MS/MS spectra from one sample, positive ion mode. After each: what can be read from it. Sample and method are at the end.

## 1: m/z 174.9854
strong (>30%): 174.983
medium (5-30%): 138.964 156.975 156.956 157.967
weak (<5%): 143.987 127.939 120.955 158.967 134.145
Reads as inorganic or metal-containing ion. (p = 0.80). It comes off at 3.9 min.

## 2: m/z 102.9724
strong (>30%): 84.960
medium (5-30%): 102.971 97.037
Reads as inorganic or metal-containing ion. This scan alone may not settle the call. (p = 0.78). It comes off at 3.6 min.

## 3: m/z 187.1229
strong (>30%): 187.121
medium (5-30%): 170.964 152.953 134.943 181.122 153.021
Best ion formula, uncertain: C10H16N2Na+. Another ion of the same compound would help confirm this. It comes off at 4.2 min.

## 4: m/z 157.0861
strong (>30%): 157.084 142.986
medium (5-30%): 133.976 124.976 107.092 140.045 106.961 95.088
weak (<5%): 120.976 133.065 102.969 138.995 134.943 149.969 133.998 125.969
Reads as inorganic or metal-containing ion. This scan alone may not settle the call. (p = 0.73). It comes off at 3.9 min.

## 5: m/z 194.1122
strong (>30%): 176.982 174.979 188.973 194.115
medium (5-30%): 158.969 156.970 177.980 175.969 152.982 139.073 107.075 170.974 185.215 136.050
Reads as inorganic or metal-containing ion. This scan alone may not settle the call. (p = 0.70). It comes off at 4.2 min.

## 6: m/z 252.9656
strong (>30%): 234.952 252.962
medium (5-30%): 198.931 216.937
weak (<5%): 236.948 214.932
Reads as inorganic or metal-containing ion. (p = 0.80). It comes off at 3.8 min.

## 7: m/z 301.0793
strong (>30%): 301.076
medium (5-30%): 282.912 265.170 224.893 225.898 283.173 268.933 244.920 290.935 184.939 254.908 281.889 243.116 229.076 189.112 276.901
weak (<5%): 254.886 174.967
Best ion formula, uncertain: C18H15NaOP+. Another ion of the same compound would help confirm this. It comes off at 4.5 min.

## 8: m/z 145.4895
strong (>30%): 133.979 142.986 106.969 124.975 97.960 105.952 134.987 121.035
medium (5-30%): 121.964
Reads as inorganic or metal-containing ion. This scan alone may not settle the call. (p = 0.63). It comes off at 4.2 min.

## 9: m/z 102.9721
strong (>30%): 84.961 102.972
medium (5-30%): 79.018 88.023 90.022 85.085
Reads as inorganic or metal-containing ion. This scan alone may not settle the call. (p = 0.74). It comes off at 3.4 min.

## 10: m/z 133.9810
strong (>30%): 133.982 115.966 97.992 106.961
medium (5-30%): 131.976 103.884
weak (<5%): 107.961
Reads as inorganic or metal-containing ion. (p = 0.80). It comes off at 4.0 min.

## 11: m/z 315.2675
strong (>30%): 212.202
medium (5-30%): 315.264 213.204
Tentatively 2-[3-(decanoylamino)propyl-dimethylazaniumyl]acetate, CCCCCCCCCC(=O)NCCC[N+](C)(C)CC(=O)[O-] (C17H34N2O3, [M+H]+). (p = 0.54). It comes off at 4.0 min.
Assigned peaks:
  m/z 315.264 C17H35N2O3+ (precursor)
  m/z 212.202 C13H26NO+ loss of C4H9NO2
Candidates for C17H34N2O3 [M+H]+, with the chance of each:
  2-[3-(decanoylamino)propyl-dimethylazaniumyl]acetate, CCCCCCCCCC(=O)NCCC[N+](C)(C)CC(=O)[O-] (0.54)
  other (0.46)

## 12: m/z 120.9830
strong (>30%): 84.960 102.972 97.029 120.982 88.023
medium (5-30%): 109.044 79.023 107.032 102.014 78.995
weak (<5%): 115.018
Losses from the precursor: H2O to 102.972. No confident formula. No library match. It comes off at 4.1 min.

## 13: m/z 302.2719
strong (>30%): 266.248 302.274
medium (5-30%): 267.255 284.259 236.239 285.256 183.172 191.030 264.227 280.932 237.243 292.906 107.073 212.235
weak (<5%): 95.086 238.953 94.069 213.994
A weak lead: SPB 17:1;O3, C17H35NO3, [M+H]+. (p = 0.64). It comes off at 4.6 min.
Assigned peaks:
  m/z 284.259 C17H34NO2+ loss of H2O
  m/z 266.248 C17H32NO+ loss of 2 H2O
  m/z 236.239 C16H30N+ loss of CH6O3
  m/z 212.235 C14H30N+ loss of C3H6O3
  m/z 183.172 C12H23O+ loss of C5H13NO2
  m/z 95.086 C7H11+

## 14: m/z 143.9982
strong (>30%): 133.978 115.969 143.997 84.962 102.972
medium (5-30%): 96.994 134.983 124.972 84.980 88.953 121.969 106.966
Reads as inorganic or metal-containing ion. (p = 0.80). It comes off at 3.4 min.

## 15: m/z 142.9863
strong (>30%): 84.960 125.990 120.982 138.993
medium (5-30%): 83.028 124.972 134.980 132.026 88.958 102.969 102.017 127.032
Reads as inorganic or metal-containing ion. (p = 0.80). It comes off at 4.0 min.

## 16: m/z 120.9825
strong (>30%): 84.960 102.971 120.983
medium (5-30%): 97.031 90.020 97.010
Reads as inorganic or metal-containing ion. This scan alone may not settle the call. (p = 0.69). It comes off at 3.7 min.

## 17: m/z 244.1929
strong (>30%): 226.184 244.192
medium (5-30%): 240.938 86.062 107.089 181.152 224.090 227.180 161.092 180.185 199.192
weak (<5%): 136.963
Composition C13H26NO3+; not identified further. This scan alone may not settle the call. It comes off at 4.1 min.

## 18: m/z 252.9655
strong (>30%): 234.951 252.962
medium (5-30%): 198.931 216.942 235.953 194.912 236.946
Reads as inorganic or metal-containing ion. (p = 0.80). It comes off at 4.4 min.

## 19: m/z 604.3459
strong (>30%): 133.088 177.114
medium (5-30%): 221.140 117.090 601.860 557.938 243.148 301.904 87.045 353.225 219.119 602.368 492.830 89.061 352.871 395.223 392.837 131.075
No confident formula. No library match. It comes off at 3.6 min.

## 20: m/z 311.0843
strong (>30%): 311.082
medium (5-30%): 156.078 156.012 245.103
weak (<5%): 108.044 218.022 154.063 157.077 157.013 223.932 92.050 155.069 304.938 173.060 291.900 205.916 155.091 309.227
[M+H]+ of C12H14N4O4S, probably Sulfadimethoxine, COc1cc(NS(=O)(=O)c2ccc(N)cc2)nc(OC)n1. Likely class: Benzene and substituted derivatives. (p = 0.78). It comes off at 3.5 min.
Assigned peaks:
  m/z 311.082 C12H15N4O4S+ (precursor)
  m/z 245.103 C12H13N4O2+ loss of H2O2S
  m/z 157.077 C10H9N2+ loss of C2H6N2O4S
  m/z 156.078 C6H10N3O2+ from *Nc1cc(OC)nc(OC)n1
  m/z 156.012 C6H6NO2S+ from *S(=O)(=O)c1ccc(N)cc1
  m/z 155.091 C9H15S+ loss of C3N4O4
  m/z 108.044 C6H6NO+
  m/z 92.050 C6H6N+ from *c1ccc(N)cc1
Candidates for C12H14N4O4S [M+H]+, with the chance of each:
  Sulfadimethoxine, COc1cc(NS(=O)(=O)c2ccc(N)cc2)nc(OC)n1 (0.78)
  sulphamoprine, COc1cc(OC)nc(NS(=O)(=O)c2ccc(N)cc2)n1 (0.09)
  Sulfadoxine, COc1ncnc(NS(=O)(=O)c2ccc(N)cc2)c1OC (0.05)
  other (0.08)

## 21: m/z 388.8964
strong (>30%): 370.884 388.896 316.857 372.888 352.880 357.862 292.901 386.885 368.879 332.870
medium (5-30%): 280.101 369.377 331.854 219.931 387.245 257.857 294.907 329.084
Losses from the precursor: H2O to 370.884. No confident formula. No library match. It comes off at 4.5 min.

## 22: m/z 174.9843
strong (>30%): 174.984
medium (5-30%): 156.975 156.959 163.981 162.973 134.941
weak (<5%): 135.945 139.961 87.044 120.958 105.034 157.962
Reads as inorganic or metal-containing ion. This scan alone may not settle the call. (p = 0.77). It comes off at 4.3 min.

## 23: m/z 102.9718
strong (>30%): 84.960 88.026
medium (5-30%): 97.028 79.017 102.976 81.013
Reads as inorganic or metal-containing ion. This scan alone may not settle the call. (p = 0.78). It comes off at 4.3 min.

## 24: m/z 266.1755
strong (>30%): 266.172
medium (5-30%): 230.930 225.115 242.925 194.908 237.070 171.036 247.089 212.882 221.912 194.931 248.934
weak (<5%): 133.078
Best ion formula, uncertain: C13H25NNaO3+. Another ion of the same compound would help confirm this. Much of the strong signal is not assigned to this ion. It comes off at 4.1 min.

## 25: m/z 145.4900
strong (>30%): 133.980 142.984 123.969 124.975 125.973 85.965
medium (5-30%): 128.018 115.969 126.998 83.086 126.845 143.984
Reads as inorganic or metal-containing ion. (p = 0.80). It comes off at 3.6 min.

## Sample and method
Source: Homo sapiens
Mass spectrometer: maXis
Extract: ethanol-water 1:1
Material: facial skin swab
Method: C18 reverse phase, ESI positive, maXis
Clinical group: healthy
Study: Shiseido skin samples
